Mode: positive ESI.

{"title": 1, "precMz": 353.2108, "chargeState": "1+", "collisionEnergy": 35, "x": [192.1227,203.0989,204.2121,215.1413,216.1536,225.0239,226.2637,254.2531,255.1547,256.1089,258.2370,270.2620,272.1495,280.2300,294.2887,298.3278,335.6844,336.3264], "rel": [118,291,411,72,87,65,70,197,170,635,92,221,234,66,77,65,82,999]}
Ion formula C23H29O3+; adduct and structure open. A better scan would help confirm this. Some main peaks are unassigned, so the spectrum may be mixed. Eluted at 96.0 min.

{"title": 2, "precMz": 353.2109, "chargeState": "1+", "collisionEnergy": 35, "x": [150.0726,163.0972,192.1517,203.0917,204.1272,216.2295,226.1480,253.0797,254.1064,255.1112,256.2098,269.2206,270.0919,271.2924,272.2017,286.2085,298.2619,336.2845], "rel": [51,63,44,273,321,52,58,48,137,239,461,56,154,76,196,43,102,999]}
Ion formula C23H29O3+; adduct and structure open. A better scan would help confirm this. Some main peaks are unassigned, so the spectrum may be mixed. Eluted at 96.0 min.

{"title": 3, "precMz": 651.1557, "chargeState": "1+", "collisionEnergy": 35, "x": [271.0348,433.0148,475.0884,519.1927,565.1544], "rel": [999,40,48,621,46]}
Ranked ion formulas (unconfirmed): C21H37N2O17P2+ 0.39; C37H26F3N2O4S+ 0.36. Eluted at 96.1 min.

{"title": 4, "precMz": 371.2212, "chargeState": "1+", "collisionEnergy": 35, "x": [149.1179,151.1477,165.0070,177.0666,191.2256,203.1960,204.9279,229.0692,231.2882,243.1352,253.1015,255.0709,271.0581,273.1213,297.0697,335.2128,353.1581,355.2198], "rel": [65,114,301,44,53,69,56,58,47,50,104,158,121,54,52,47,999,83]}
Ion formula C23H31O4+; adduct and structure open. A better scan would help confirm this. Some main peaks are unassigned, so the spectrum may be mixed. Eluted at 96.2 min.

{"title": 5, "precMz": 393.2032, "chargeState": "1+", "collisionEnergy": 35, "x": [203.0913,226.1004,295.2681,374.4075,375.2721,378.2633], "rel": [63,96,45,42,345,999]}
Ion formula C23H30NaO4+; adduct and structure open. Another ion of the same compound would help confirm this. Some main peaks are unassigned, so the spectrum may be mixed. Eluted at 96.2 min.

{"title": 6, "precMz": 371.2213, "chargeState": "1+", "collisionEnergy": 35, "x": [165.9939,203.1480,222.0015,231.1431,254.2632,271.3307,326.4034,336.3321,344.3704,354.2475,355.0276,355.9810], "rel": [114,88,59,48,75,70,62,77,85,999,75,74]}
Ion formula C23H31O4+; adduct and structure open. A better scan would help confirm this. Some main peaks are unassigned, so the spectrum may be mixed. Eluted at 96.3 min.

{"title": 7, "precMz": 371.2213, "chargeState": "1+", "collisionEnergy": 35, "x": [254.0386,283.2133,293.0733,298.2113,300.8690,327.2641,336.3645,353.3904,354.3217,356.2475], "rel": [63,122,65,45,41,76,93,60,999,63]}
Tentative composition C23H31O4+. Another ion of the same compound would help confirm this. Some main peaks are unassigned, so the spectrum may be mixed. Eluted at 96.3 min.

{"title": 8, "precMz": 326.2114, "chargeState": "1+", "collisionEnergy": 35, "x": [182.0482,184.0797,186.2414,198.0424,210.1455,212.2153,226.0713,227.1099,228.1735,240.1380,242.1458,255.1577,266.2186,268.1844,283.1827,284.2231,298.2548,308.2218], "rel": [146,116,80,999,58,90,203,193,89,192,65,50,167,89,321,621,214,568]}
Tentative composition C21H28NO2+. A better scan would help confirm this. Some main peaks are unassigned, so the spectrum may be mixed. Eluted at 96.8 min.

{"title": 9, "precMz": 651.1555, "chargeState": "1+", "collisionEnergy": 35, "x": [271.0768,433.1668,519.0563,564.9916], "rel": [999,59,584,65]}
Ion formula C29H31O17+; adduct and structure open. A better scan would help confirm this. Eluted at 97.3 min.

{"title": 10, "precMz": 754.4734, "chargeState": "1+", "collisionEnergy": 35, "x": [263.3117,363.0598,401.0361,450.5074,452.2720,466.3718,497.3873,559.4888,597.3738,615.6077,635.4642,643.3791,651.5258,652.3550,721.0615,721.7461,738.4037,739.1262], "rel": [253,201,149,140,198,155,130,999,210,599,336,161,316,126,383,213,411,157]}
Tentative composition C40H68NO12+. Another ion of the same compound would help confirm this. Some main peaks are unassigned, so the spectrum may be mixed. Eluted at 97.3 min.

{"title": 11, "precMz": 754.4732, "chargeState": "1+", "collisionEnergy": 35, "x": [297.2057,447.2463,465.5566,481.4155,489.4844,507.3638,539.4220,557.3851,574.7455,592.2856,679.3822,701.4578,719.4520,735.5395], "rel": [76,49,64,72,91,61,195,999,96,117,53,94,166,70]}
Tentative composition C40H68NO12+. Eluted at 97.3 min.
Assigned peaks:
  297.2057 C17H29O4+
  557.3851 C34H53O6+ loss of C6H15NO6

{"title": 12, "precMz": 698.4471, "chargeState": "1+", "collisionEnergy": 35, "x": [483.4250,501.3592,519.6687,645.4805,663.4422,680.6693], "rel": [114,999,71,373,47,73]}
Tentative composition C37H64NO11+. Eluted at 97.4 min.
Assigned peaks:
  501.3592 C31H49O5+ loss of C6H15NO6

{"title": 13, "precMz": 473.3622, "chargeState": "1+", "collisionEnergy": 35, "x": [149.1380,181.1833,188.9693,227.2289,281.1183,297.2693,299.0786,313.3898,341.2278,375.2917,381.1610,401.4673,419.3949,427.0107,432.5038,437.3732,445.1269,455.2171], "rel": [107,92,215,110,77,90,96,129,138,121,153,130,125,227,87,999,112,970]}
Tentative composition C30H49O4+. Some main peaks are unassigned, so the spectrum may be mixed. Eluted at 97.4 min.

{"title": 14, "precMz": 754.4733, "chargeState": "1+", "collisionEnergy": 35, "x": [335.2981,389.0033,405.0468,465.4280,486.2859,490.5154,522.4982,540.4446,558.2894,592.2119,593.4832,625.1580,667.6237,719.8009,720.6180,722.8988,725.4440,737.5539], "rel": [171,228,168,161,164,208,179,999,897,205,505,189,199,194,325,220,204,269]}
Tentative composition C40H68NO12+. Eluted at 97.4 min.

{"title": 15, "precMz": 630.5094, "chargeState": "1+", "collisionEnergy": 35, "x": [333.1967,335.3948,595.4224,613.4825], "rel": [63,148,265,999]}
Tentative composition C39H68NO5+. Eluted at 97.5 min.
Assigned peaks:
  613.4825 C39H65O5+ loss of NH3
Candidates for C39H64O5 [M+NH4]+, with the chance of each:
  0.11 CCCCCCCCCCCCCCCCCC(=O)OCC(=O)C1(O)CCC2C3CCC4=CC(=O)CCC4(C)C3CCC21C
  0.89 something else

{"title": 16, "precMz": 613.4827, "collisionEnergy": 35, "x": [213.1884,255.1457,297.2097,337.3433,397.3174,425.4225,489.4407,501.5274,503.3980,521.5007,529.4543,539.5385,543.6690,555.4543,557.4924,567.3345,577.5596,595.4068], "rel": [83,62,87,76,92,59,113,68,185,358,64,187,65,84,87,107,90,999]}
Tentative composition C39H65O5+. Another ion of the same compound would help confirm this. Some main peaks are unassigned, so the spectrum may be mixed. The spectrum may be mixed. Eluted at 97.5 min.

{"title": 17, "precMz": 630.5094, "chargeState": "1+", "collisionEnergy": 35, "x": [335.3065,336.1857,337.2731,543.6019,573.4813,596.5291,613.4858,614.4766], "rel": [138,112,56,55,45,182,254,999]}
Tentative composition C39H68NO5+. Eluted at 97.5 min.
Assigned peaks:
  337.2731 C21H37O3+
  614.4766 C38H64NO5+ loss of CH4

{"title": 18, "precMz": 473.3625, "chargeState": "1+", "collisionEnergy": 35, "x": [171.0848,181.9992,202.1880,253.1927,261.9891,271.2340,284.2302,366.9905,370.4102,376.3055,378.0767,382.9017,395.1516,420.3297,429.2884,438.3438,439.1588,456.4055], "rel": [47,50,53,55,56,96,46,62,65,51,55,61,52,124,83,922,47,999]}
Tentative composition C30H49O4+. Some main peaks are unassigned, so the spectrum may be mixed. Eluted at 97.5 min.

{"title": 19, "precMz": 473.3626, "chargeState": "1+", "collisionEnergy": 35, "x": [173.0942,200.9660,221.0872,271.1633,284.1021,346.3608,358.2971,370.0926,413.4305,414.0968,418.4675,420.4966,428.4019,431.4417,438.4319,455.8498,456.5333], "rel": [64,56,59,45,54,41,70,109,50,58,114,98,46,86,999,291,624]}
Tentative composition C30H49O4+. A better scan would help confirm this. Some main peaks are unassigned, so the spectrum may be mixed. Eluted at 97.6 min.

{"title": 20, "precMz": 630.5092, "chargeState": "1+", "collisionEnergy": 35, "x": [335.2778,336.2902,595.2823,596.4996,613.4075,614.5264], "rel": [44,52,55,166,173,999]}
Tentative composition C39H68NO5+. A better scan would help confirm this. Some main peaks are unassigned, so the spectrum may be mixed. Eluted at 97.7 min.

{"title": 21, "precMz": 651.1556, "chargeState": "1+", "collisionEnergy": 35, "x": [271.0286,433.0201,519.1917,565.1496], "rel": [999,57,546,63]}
Ion formula C29H31O17+; adduct and structure open. A better scan would help confirm this. Eluted at 97.8 min.
Assigned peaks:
  271.0286 C7H11O11+

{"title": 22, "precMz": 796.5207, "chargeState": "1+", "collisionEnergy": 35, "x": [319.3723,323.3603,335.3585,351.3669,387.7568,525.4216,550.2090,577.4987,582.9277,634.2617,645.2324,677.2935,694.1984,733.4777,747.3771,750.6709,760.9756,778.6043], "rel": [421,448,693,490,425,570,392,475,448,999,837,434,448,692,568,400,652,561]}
Unassigned. Eluted at 98.2 min.

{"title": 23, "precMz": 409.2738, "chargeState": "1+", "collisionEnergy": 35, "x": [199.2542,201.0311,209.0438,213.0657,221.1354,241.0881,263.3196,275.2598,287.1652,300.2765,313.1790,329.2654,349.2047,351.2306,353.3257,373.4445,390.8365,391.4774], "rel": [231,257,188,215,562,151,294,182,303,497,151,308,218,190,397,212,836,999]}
Tentative composition C27H37O3+. Some main peaks are unassigned, so the spectrum may be mixed. Eluted at 98.3 min.

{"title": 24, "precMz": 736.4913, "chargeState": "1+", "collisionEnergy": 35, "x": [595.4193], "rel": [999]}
Tentative composition C41H71NO8P+. Eluted at 98.4 min.

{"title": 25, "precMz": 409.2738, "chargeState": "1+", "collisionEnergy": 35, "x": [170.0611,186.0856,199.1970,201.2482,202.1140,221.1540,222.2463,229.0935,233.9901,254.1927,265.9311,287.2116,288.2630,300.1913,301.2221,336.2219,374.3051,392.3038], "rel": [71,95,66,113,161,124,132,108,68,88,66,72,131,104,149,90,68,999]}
Tentative composition C27H37O3+. A better scan would help confirm this. Some main peaks are unassigned, so the spectrum may be mixed. Eluted at 98.6 min.

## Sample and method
Listed for the study as a whole: Petroselinum crispum, blank sample
Mass spectrometer: LTQ-FT (Thermo Fisher Scientific)
Run details: tissue: shoot; organism: Petroselinum crispum; cultivar: Paramount; treatment: greenhouse grown, 34S labeled
Dataset: LC-MS analysis of parsley
